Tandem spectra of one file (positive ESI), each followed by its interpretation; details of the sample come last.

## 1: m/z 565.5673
peaks = [(281.2935, 14), (282.2799, 91, "C18H36NO+"), (283.2824, 17), (299.3073, 15, "C18H39N2O+"), (300.3106, 4), (309.3248, 16, "C20H41N2+"), (310.3109, 100, "C20H40NO+"), (311.3147, 24), (327.3364, 11, "C20H43N2O+"), (565.5683, 84, "C36H73N2O2+ precursor")]
Call: [M+H]+ of C36H72N2O2; probably N-[2-(hexadecanoylamino)ethyl]octadecanamide, CCCCCCCCCCCCCCCCCC(=O)NCCNC(=O)CCCCCCCCCCCCCCC or a near isomer. Class: Fatty Acyls. It comes off at 9.0 min.
Possible structures for C36H72N2O2 [M+H]+ (probability): 0.73 N-[2-(hexadecanoylamino)ethyl]octadecanamide, CCCCCCCCCCCCCCCCCC(=O)NCCNC(=O)CCCCCCCCCCCCCCC; 0.27 other

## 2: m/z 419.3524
peaks = [(125.0604, 5, "C7H9O2+"), (141.0529, 3), (153.0545, 91, "C8H9O3+"), (154.0601, 10), (417.3399, 11), (419.3530, 100, "C27H47O3+ precursor")]
Call: Likely formula C27H46O3 ([M+H]+, ion C27H47O3+). A better scan would help confirm this. It comes off at 9.0 min.

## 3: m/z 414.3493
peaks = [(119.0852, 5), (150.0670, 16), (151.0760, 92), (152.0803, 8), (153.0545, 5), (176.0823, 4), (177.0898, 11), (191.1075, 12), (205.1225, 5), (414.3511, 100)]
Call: By mass alone: 119.0852 C9H11+. Ranked ion formulas (unconfirmed): C24H49NO2P+ (66% of fragment height). It comes off at 9.0 min.

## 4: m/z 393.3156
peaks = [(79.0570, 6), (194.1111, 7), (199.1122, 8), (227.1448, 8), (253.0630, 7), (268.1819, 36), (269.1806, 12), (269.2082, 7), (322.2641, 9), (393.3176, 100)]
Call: Ion formula probably C28H41O+. A better scan would help confirm this. It comes off at 9.0 min.

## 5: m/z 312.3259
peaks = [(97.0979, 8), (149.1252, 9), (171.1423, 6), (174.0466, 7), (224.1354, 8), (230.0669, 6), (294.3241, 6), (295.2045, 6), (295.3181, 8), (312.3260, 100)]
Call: Ion formula probably C20H42NO+. It comes off at 9.0 min.

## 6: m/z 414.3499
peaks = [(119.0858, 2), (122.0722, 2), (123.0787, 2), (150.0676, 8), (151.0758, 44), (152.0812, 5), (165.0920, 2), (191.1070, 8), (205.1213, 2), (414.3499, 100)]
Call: Ranked ion formulas (unconfirmed): C24H49NO2P+ (59% of fragment height). It comes off at 9.1 min.

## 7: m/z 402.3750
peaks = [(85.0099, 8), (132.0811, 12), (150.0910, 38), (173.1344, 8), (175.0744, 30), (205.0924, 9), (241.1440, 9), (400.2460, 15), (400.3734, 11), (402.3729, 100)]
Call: Ion formula probably C27H48NO+. A better scan would help confirm this. It comes off at 9.1 min.

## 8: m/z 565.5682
peaks = [(281.2964, 18, "C18H37N2+"), (282.2789, 98, "C18H36NO+"), (283.2836, 29), (299.3057, 16, "C18H39N2O+"), (309.3290, 21), (310.3107, 100, "C20H40NO+"), (311.3152, 25), (327.3352, 17), (328.3416, 7), (565.5675, 84, "C36H73N2O2+ precursor")]
Call: [M+H]+ of C36H72N2O2; probably N-[2-(hexadecanoylamino)ethyl]octadecanamide, CCCCCCCCCCCCCCCCCC(=O)NCCNC(=O)CCCCCCCCCCCCCCC or a near isomer. Class: Fatty Acyls. A better scan would help confirm this. It comes off at 9.1 min.
Possible structures for C36H72N2O2 [M+H]+ (probability): 0.74 N-[2-(hexadecanoylamino)ethyl]octadecanamide, CCCCCCCCCCCCCCCCCC(=O)NCCNC(=O)CCCCCCCCCCCCCCC; 0.26 other

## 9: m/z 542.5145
peaks = [(111.0965, 11), (252.2681, 15, "C17H34N+"), (254.2473, 12, "C16H32NO+"), (270.2801, 49, "C17H36NO+"), (506.4933, 19, "C33H64NO2+ (loss of 2 H2O)"), (524.5034, 78, "C33H66NO3+ (loss of H2O)"), (525.5114, 18), (540.4333, 11), (540.5410, 24), (542.5145, 100, "C33H68NO4+ precursor")]
Call: Likely formula C33H67NO4 ([M+H]+, ion C33H68NO4+). Class: Sphingolipids. It comes off at 9.1 min.

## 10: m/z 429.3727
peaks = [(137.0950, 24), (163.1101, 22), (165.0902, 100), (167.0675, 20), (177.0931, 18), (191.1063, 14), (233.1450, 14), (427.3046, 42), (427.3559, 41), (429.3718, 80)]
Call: The ion is C29H49O2+. It comes off at 9.1 min.

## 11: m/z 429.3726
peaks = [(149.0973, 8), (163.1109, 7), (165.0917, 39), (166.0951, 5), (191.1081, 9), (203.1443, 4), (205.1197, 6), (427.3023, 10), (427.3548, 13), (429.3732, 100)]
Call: The ion is C29H49O2+. It comes off at 9.1 min.

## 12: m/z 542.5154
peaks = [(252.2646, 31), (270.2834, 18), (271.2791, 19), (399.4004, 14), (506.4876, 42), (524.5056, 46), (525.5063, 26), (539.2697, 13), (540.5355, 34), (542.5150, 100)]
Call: Likely formula C33H67NO4 ([M+H]+, ion C33H68NO4+). Much of the strong signal is not assigned to this ion. It comes off at 9.1 min.

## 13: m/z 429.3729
peaks = [(163.1117, 7, "C11H15O+"), (165.0915, 41, "C10H13O2+"), (166.0955, 5), (177.0922, 4, "C11H13O2+"), (191.1060, 5, "C12H15O2+"), (205.1229, 6, "C13H17O2+"), (219.1383, 4, "C14H19O2+"), (427.3068, 6), (427.3603, 6), (429.3735, 100, "C29H49O2+ precursor")]
Call: Likely formula C29H48O2 ([M+H]+, ion C29H49O2+). Class: Prenol lipids. It comes off at 9.1 min.
Possible structures for C29H48O2 [M+H]+ (probability): 0.30 C=C(C)CCCC(C)CCCC(C)CCCC1(C)CCc2c(C)c(O)c(C)c(C)c2O1; 0.03 C=C(C)C(CCC(C)CCCC(C)C)CCC1(C)CCc2c(C)c(O)c(C)c(C)c2O1; 0.67 other

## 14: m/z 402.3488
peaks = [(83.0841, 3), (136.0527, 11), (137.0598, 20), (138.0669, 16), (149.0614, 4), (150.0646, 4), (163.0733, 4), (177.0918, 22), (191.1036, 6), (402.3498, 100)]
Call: Ranked ion formulas (unconfirmed): C23H49NO2P+ (46% of fragment height). It comes off at 9.1 min.

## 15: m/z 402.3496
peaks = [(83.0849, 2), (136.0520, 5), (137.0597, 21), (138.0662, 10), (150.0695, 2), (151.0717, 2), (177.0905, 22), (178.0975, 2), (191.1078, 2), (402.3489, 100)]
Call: By mass alone: 83.0849 C6H11+. It comes off at 9.2 min.

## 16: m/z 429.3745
peaks = [(135.0797, 5, "C9H11O+"), (163.1113, 14, "C11H15O+"), (164.1126, 5), (165.0911, 78, "C10H13O2+"), (177.0888, 12), (191.1032, 7), (205.1228, 10, "C13H17O2+"), (427.3024, 16), (427.3643, 5), (429.3713, 100, "C29H49O2+ precursor")]
Call: Likely formula C29H48O2 ([M+H]+, ion C29H49O2+). Class: Prenol lipids. It comes off at 9.2 min.
Possible structures for C29H48O2 [M+H]+ (probability): 0.25 Cc1c(C)c2c(c(C)c1O)CCC(C)(C=CCC(C)CCCC(C)CCCC(C)C)O2; 0.04 Cc1c(C)c2c(c(C)c1O)CCC(C)(CCCC(C)CCCC(C)CCC1CC1C)O2; 0.03 C=C(C)C(CCC(C)CCCC(C)C)CCC1(C)CCc2c(C)c(O)c(C)c(C)c2O1; 0.68 other

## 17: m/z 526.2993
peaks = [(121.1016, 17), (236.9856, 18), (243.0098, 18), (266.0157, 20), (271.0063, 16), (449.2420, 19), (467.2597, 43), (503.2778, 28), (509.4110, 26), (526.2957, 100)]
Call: By mass alone: 121.1016 C9H13+. It comes off at 9.2 min.

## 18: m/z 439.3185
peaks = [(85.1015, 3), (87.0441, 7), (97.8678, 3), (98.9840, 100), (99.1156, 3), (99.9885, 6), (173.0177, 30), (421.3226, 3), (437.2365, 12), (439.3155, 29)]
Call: By mass alone: 87.0441 C4H7O2+. Ranked ion formulas (unconfirmed): C22H48O6P+ (37% of fragment height). It comes off at 9.2 min.

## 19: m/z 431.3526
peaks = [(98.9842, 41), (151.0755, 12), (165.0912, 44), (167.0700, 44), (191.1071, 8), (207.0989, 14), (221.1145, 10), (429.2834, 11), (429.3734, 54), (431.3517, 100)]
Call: Ion formula probably C28H47O3+. A better scan would help confirm this. It comes off at 9.2 min.

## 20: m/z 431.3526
peaks = [(98.9837, 41), (137.0596, 12, "C8H9O2+"), (151.0758, 12, "C9H11O2+"), (163.1119, 13, "C11H15O+"), (165.0918, 74, "C10H13O2+"), (167.0701, 34, "C9H11O3+"), (205.1236, 12, "C13H17O2+"), (207.1037, 11), (429.3743, 59), (431.3537, 100, "C28H47O3+ precursor")]
Call: Ion formula probably C28H47O3+. A better scan would help confirm this. It comes off at 9.2 min.

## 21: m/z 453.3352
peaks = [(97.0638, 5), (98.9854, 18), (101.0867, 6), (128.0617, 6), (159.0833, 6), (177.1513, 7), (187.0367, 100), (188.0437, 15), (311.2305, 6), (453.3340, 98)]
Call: The ion is C30H45O3+. A better scan would help confirm this. Much of the strong signal is not assigned to this ion. It comes off at 9.3 min.

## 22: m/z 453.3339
peaks = [(121.0996, 4), (187.0364, 100, "C9H8NaO3+"), (188.0370, 5), (191.1796, 4, "C14H23+"), (205.0470, 5), (225.0301, 4), (414.4188, 3), (445.7291, 4), (451.2241, 5), (453.3321, 93, "C28H46NaO3+ precursor")]
Call: Ion formula probably C28H46NaO3+. It comes off at 9.3 min.
Possible structures for C28H46O3 [M+Na]+ (probability): 0.11 Cc1c(O)cc2c(c1C=O)OC(C)(CCCC(C)CCCC(C)CCCC(C)C)CC2; 0.10 Cc1cc(O)c(C=O)c2c1OC(C)(CCCC(C)CCCC(C)CCCC(C)C)CC2; 0.06 CC(=O)c1c(O)ccc2c1OC(C)(CCCC(C)CCCC(C)CCCC(C)C)CC2; 0.04 CC(=O)c1cc2c(cc1O)OC(C)(CCCC(C)CCCC(C)CCCC(C)C)CC2; 0.69 other

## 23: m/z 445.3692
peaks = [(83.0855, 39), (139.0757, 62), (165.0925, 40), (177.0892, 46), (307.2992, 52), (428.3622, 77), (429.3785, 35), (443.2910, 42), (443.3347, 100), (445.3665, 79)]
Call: Ion formula probably C29H49O3+. A better scan would help confirm this. It comes off at 9.3 min.

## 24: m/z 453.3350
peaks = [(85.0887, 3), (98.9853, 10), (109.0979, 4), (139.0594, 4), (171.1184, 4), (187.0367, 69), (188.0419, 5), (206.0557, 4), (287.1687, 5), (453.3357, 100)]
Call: The ion is C30H45O3+. A better scan would help confirm this. It comes off at 9.3 min.

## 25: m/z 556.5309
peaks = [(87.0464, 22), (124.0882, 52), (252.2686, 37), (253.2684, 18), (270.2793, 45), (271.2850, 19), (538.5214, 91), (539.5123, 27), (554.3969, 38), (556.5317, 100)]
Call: Tentatively the lipid Cer 34:0;O3 (C34H69NO4, [M+H]+). It comes off at 9.3 min.

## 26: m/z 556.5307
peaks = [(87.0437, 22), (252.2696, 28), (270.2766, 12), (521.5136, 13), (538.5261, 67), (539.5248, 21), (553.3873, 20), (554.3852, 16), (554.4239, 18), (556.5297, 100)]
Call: Ion formula probably C34H70NO4+. It comes off at 9.3 min.

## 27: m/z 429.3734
peaks = [(149.0974, 7), (163.1109, 9, "C11H15O+"), (165.0911, 80, "C10H13O2+"), (166.0947, 11), (167.0690, 11), (177.0924, 10), (191.1056, 9), (205.1223, 11, "C13H17O2+"), (427.3533, 15), (429.3733, 100, "C29H49O2+ precursor")]
Call: The ion is C29H49O2+. A better scan would help confirm this. It comes off at 9.3 min.

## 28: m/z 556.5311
peaks = [(124.0879, 20), (266.2887, 10), (270.2753, 19), (284.2966, 9, "C18H38NO+"), (538.5226, 33, "C34H68NO3+ (loss of H2O)"), (539.5272, 14), (553.3497, 9), (554.4261, 9), (554.5156, 11), (556.5294, 100, "C34H70NO4+ precursor")]
Call: Tentatively the lipid Cer 34:0;O3 (C34H69NO4, [M+H]+). It comes off at 9.4 min.

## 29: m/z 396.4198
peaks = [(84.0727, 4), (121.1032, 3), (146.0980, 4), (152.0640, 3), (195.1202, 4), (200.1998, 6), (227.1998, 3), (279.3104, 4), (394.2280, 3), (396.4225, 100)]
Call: Ion formula probably C26H54NO+. A better scan would help confirm this. It comes off at 9.4 min.

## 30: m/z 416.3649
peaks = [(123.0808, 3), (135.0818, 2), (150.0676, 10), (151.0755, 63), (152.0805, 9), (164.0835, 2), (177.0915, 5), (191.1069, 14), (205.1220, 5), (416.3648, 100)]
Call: Ranked ion formulas (unconfirmed): C24H51NO2P+ (78% of fragment height). It comes off at 9.4 min.

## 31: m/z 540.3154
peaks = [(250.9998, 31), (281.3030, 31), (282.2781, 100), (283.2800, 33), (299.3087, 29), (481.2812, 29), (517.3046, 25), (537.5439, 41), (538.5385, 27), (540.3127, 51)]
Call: Unassigned. It comes off at 9.4 min.

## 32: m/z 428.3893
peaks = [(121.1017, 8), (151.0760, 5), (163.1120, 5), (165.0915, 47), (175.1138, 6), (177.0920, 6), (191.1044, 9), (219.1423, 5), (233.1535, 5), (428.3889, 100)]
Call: By mass alone: 121.1017 C9H13+. It comes off at 9.4 min.

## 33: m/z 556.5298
peaks = [(83.0859, 7, "C6H11+"), (87.0450, 10, "C4H7O2+"), (124.0872, 28), (266.2859, 26, "C18H36N+"), (284.2976, 23), (520.5139, 17), (538.5167, 40, "C34H68NO3+ (loss of H2O)"), (539.5259, 13), (554.4233, 8), (556.5297, 100, "C34H70NO4+ precursor")]
Call: Tentatively the lipid Cer 34:0;O3 (C34H69NO4, [M+H]+). It comes off at 9.4 min.

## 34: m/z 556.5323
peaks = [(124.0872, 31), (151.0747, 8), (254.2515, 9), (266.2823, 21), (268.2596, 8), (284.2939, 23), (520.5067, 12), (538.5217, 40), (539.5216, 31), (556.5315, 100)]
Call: Likely formula C34H69NO4 ([M+H]+, ion C34H70NO4+). It comes off at 9.5 min.

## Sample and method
Organism or sample type: Homo sapiens
Mass spectrometer: maXis impact HD
Study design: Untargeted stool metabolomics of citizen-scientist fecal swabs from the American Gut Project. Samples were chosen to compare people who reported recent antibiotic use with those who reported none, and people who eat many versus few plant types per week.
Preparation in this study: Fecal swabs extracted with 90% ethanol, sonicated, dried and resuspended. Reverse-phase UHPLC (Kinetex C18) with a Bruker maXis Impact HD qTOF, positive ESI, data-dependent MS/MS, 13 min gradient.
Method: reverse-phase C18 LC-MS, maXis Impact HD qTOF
Material: stool (fecal swab)
Extract: 90% ethanol-water
Title: American Gut Phase 1 - Metabolomics
Accession: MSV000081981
